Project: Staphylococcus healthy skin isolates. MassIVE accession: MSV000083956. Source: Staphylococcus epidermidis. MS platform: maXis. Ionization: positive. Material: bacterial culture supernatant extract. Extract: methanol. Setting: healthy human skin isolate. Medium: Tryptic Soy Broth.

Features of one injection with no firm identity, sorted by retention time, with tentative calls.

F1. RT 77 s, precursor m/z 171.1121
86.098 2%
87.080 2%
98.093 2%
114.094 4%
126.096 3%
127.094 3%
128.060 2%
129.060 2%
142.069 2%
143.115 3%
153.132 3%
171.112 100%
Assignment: Tentative composition C8H15N2O2+. Possibly formed in the source.

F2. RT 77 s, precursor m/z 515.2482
129.101 4%
133.057 4%
155.080 5%
186.121 6%
205.073 4%
215.128 3%
229.081 3%
229.114 3%
244.127 7%
244.168 3%
245.131 4%
259.089 6%
284.114 4% [C13H18NO6+]
286.180 28% [C18H24NO2+]
287.176 3%
288.205 4%
289.202 5%
302.135 100% [C12H20N3O6+]
303.130 16%
304.147 5%
311.172 3%
368.195 3%
385.172 3%
444.237 5% [C20H34N3O8+ loss of CHN3O]
500.238 4%
513.281 9%
515.248 21% [C21H35N6O9+ precursor]
Assignment: Ion C21H35N6O9+, likely [M+H]+ of C21H34N6O9; structure open.
Candidates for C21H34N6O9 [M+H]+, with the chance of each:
13% CC(C)C(NC(=O)C(N)CC(N)=O)C(=O)N1CCCC1C(=O)NCC(=O)NC(CCC(=O)O)C(=O)O (in silico)
87% not listed

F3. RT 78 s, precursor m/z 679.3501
110.073 10%
176.082 7% [C9H10N3O+]
186.084 6%
201.123 7%
205.094 6%
227.098 6%
244.099 6%
244.128 34%
245.136 6%
249.099 16%
261.103 6%
266.124 34%
267.127 15%
288.103 8%
304.097 6%
305.128 8%
323.146 17%
324.154 9%
348.176 7%
357.207 7%
373.212 6%
408.215 15%
409.236 6%
436.226 38%
437.241 9%
449.180 7%
454.271 14%
679.354 100% [C29H47N10O9+ precursor]
Assignment: Tentative composition C29H47N10O9+.
Candidates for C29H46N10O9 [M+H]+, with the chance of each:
39% CC(C)CC(NC(=O)CNC(=O)C(CCC(N)=O)NC(=O)C(N)Cc1cnc[nH]1)C(=O)N1CCCC1C(=O)NC(CCC(N)=O)C(=O)O
4% CC(NC(=O)C(NC(=O)C(Cc1cnc[nH]1)NC(=O)C(N)CCC(N)=O)C(C)C)C(=O)N1CCCC1C(=O)NC(CCC(N)=O)C(=O)O (in silico)
57% not listed

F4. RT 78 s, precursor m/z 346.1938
86.095 16% [C5H12N+]
102.053 17%
106.047 7%
116.070 20% [C5H10NO2+]
118.086 45% [C5H12NO2+]
129.100 11%
134.046 8% [C4H8NO4+]
171.074 9%
183.111 44% [C9H15N2O2+ loss of C6H13NO4]
187.143 8% [C9H19N2O2+ loss of C6H9NO4]
197.087 10%
201.122 72% [C9H17N2O3+ loss of C6H11NO3]
202.125 10%
205.097 11%
211.107 31% [C10H15N2O3+ loss of C5H13NO3]
215.137 18% [C10H19N2O3+ loss of C5H9NO3]
217.084 16%
217.156 8% [C10H21N2O3+ loss of C5H7NO3]
227.103 8% [C10H15N2O4+ loss of C5H13NO2]
229.117 100% [C10H17N2O4+ loss of C5H11NO2]
230.120 12%
244.125 13%
247.126 11% [C10H19N2O5+ loss of C5H9NO]
262.143 14%
312.145 8%
328.182 27%
344.180 12%
346.197 41% [C15H28N3O6+ precursor]
Assignment: Tentatively Glu-Val-Val, CC(C)C(NC(=O)C(NC(=O)C(N)CCC(=O)O)C(C)C)C(=O)O or a related isomer (C15H27N3O6, [M+H]+).
Candidates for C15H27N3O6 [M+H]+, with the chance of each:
36% Glu-Val-Val, CC(C)C(NC(=O)C(NC(=O)C(N)CCC(=O)O)C(C)C)C(=O)O
64% not listed

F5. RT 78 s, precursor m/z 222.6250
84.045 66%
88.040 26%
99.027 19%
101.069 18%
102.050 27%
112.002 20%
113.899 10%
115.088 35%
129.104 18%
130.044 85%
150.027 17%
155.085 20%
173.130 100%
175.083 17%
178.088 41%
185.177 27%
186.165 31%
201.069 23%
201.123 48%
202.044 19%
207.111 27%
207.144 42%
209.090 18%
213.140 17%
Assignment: Unassigned.

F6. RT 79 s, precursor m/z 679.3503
199.068 5%
203.100 4%
229.118 8%
235.080 4%
244.129 41%
249.096 12%
250.104 7%
263.119 5%
266.126 21%
267.117 5%
271.062 4%
282.175 4%
287.120 6%
288.104 7%
305.121 6%
305.136 6%
306.138 5%
323.147 11%
373.194 4%
408.236 10%
409.240 6%
436.232 31%
454.265 15%
458.246 4%
576.237 4% [C25H34N7O9+ loss of C4H13N3]
582.328 7% [C26H44N7O8+ loss of C3H3N3O]
677.313 6%
679.350 100% [C29H47N10O9+ precursor]
Assignment: Ion C29H47N10O9+, likely [M+H]+ of C29H46N10O9; structure open. This scan alone may not settle the call.
Candidates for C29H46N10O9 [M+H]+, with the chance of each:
10% CC(C)CC(NC(=O)CNC(=O)C(CCC(N)=O)NC(=O)C(N)Cc1cnc[nH]1)C(=O)N1CCCC1C(=O)NC(CCC(N)=O)C(=O)O
3% CCC(C)C(NC(=O)CNC(=O)C(CCC(N)=O)NC(=O)C(N)Cc1cnc[nH]1)C(=O)N1CCCC1C(=O)NC(CCC(N)=O)C(=O)O (in silico)
87% not listed

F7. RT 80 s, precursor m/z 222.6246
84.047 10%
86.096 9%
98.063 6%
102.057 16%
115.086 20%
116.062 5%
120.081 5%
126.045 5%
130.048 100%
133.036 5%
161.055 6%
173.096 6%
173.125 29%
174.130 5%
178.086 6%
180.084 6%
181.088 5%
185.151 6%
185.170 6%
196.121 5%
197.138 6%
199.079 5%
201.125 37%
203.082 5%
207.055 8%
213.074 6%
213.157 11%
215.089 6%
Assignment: No confident match or formula.

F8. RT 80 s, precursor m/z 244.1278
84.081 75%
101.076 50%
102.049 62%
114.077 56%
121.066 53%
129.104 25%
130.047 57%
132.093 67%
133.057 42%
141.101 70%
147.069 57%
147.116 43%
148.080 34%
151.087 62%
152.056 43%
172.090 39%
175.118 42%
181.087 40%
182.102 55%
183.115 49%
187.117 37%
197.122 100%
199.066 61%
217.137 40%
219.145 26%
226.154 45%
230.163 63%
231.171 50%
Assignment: Fragments with one fitting formula: 129.104 C6H13N2O+, 84.081 C5H10N+. Often a marker: 84.081 (lysine or pipecolate immonium); isomers are possible.

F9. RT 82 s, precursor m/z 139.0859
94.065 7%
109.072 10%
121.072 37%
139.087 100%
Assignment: Ion formula C7H11N2O+; adduct and structure open. This scan alone may not settle the call.

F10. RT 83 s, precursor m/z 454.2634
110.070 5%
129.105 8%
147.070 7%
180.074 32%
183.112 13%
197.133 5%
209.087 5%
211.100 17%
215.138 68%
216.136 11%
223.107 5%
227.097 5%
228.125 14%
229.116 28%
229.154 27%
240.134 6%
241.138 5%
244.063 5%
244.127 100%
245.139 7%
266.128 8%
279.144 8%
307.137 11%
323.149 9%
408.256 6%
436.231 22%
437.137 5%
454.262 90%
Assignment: No annotation.

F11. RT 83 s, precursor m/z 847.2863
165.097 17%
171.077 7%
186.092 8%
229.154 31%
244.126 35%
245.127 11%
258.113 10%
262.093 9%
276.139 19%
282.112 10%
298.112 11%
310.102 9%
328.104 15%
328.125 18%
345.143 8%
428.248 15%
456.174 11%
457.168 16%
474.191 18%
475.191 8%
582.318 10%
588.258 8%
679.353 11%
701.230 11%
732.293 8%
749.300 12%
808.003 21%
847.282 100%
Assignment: Losses from the precursor: C6H10O4 to 701.230.

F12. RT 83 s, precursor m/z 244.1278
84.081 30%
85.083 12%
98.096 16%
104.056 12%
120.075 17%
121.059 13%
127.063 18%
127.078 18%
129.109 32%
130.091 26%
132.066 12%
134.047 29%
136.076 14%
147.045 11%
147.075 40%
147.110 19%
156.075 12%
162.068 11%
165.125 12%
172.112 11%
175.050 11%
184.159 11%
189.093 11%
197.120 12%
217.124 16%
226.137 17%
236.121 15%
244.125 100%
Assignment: Fragments with one fitting formula: 98.096 C6H12N+, 84.081 C5H10N+. Often a marker: 84.081 (lysine or pipecolate immonium); isomers are possible.

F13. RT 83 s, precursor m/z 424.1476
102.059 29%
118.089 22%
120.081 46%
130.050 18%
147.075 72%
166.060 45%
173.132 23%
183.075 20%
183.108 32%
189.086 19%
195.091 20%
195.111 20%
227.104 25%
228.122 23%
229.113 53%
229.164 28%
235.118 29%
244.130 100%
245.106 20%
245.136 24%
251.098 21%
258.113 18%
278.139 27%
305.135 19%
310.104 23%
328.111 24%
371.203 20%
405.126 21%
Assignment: Fragments with one fitting formula: 147.075 C5H11N2O3+.

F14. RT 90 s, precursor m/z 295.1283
86.094 10%
110.077 6%
120.079 39% [C8H10N+ loss of C6H9NO5]
122.071 8%
130.047 8%
132.078 6%
147.074 6%
166.058 10%
166.086 100% [C9H12NO2+ loss of C5H7NO3]
167.083 11% [C13H11+ loss of CH8N2O5]
182.083 6%
184.077 7% [C12H10NO+ loss of C2H9NO4]
186.084 14%
187.108 17% [C8H15N2O3+ loss of C6H4O2]
201.100 7%
202.041 6%
202.078 9%
232.091 12%
247.105 6% [C13H15N2O3+ loss of CH4O2]
247.158 8%
248.156 7%
251.142 7% [C13H19N2O3+ loss of CO2]
265.093 7%
278.101 9% [C14H16NO5+ loss of NH3]
285.121 13%
293.119 12%
293.162 21%
295.129 65% [C14H19N2O5+ precursor]
Assignment: Tentatively Glutamylphenylalanine, NC(CCC(=O)NC(Cc1ccccc1)C(=O)O)C(=O)O (C14H18N2O5, [M+H]+). Class: Carboxylic acids and derivatives.
Candidates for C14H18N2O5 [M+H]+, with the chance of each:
56% Glutamylphenylalanine, NC(CCC(=O)NC(Cc1ccccc1)C(=O)O)C(=O)O
44% not listed

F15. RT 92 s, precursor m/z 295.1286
90.055 6% [C3H8NO2+]
103.053 8% [C8H7+ loss of C6H12N2O5]
104.051 5% [C7H6N+ loss of C7H13NO5]
110.054 5%
120.081 49% [C8H10N+ loss of C6H9NO5]
130.056 7%
131.048 7% [C9H7O+ loss of C5H12N2O4]
132.095 4%
156.060 5%
159.094 5%
166.086 83% [C9H12NO2+ loss of C5H7NO3]
187.106 26% [C8H15N2O3+ loss of C6H4O2]
188.097 6%
202.085 13% [C12H12NO2+ loss of C2H7NO3]
221.177 5%
229.103 6%
232.097 12% [C13H14NO3+ loss of CH5NO2]
245.137 5%
247.108 19% [C13H15N2O3+ loss of CH4O2]
247.153 6%
248.107 6%
255.102 5%
276.136 6%
278.105 14% [C14H16NO5+ loss of NH3]
285.117 9%
293.107 13%
293.165 6%
295.127 100% [C14H19N2O5+ precursor]
Assignment: Tentatively Glutamylphenylalanine, NC(CCC(=O)NC(Cc1ccccc1)C(=O)O)C(=O)O (C14H18N2O5, [M+H]+). Class: Carboxylic acids and derivatives.
Candidates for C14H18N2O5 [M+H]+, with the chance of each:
56% Glutamylphenylalanine, NC(CCC(=O)NC(Cc1ccccc1)C(=O)O)C(=O)O
44% not listed

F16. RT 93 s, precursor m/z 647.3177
158.083 2%
183.120 3%
187.107 2% [C8H15N2O3+]
199.103 3%
209.103 2%
227.111 6%
229.156 11%
230.111 3%
244.133 20%
245.146 3%
255.110 8%
272.135 11%
303.122 2%
310.153 3%
314.124 3%
414.231 3%
419.202 2%
428.251 3%
444.245 4%
445.150 2%
470.233 4%
566.293 4%
583.316 32%
584.319 9%
585.312 6%
645.280 2%
645.326 2%
647.318 100% [C26H47N8O9S+ precursor]
Assignment: Tentative composition C26H47N8O9S+. This scan alone may not settle the call.

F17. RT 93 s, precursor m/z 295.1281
86.094 9%
110.069 22%
120.033 7%
120.079 55% [C8H10N+ loss of C6H9NO5]
129.099 7%
166.085 100% [C9H12NO2+ loss of C5H7NO3]
167.045 9% [C7H7N2O3+ loss of C7H12O2]
167.087 12%
174.090 7% [C11H12NO+ loss of C3H7NO4]
183.111 8% [C9H15N2O2+ loss of C5H4O3]
186.090 18% [C12H12NO+ loss of C2H7NO4]
187.106 63% [C8H15N2O3+ loss of C6H4O2]
202.079 7%
209.101 11%
229.081 6% [C9H13N2O5+ loss of C5H6]
232.095 12% [C13H14NO3+ loss of CH5NO2]
247.108 10% [C13H15N2O3+ loss of CH4O2]
248.108 9%
257.099 6%
259.099 8%
267.111 7%
268.099 8%
269.159 8%
278.098 6%
285.119 15%
293.105 8%
293.175 8%
295.127 79% [C14H19N2O5+ precursor]
Assignment: Tentatively Glutamylphenylalanine, NC(CCC(=O)NC(Cc1ccccc1)C(=O)O)C(=O)O (C14H18N2O5, [M+H]+). Class: Carboxylic acids and derivatives.
Candidates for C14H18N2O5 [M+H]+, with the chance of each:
56% Glutamylphenylalanine, NC(CCC(=O)NC(Cc1ccccc1)C(=O)O)C(=O)O
44% not listed

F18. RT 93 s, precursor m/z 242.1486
83.086 4% [C6H11+ loss of C5H9N3O3]
84.048 4%
85.034 4%
86.097 7% [C5H12N+ loss of C6H8N2O3]
113.097 4%
121.063 6%
141.104 3%
147.116 5%
157.074 3%
166.029 4%
169.134 7% [C9H17N2O+ loss of C2H3NO2]
175.121 4%
176.112 4%
197.127 46% [C10H17N2O2+ loss of CH3NO]
199.116 3%
205.069 5%
217.130 3%
223.123 4%
225.124 100% [C11H17N2O3+ loss of NH3]
226.059 3%
226.126 13%
229.126 4%
240.143 3%
242.148 50%
Assignment: Tentatively CC(C)CC1NC(=O)C(CCC(N)=O)NC1=O or a related isomer (C11H19N3O3, [M+H]+). Class: Carboxylic acids and derivatives.
Candidates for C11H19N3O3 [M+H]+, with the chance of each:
68% CC(C)CC1NC(=O)C(CCC(N)=O)NC1=O
32% not listed

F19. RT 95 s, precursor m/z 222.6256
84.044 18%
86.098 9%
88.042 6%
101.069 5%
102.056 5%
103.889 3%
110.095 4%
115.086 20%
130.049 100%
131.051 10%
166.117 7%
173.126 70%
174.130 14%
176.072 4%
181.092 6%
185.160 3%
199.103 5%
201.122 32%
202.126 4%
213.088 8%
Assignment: No annotation.
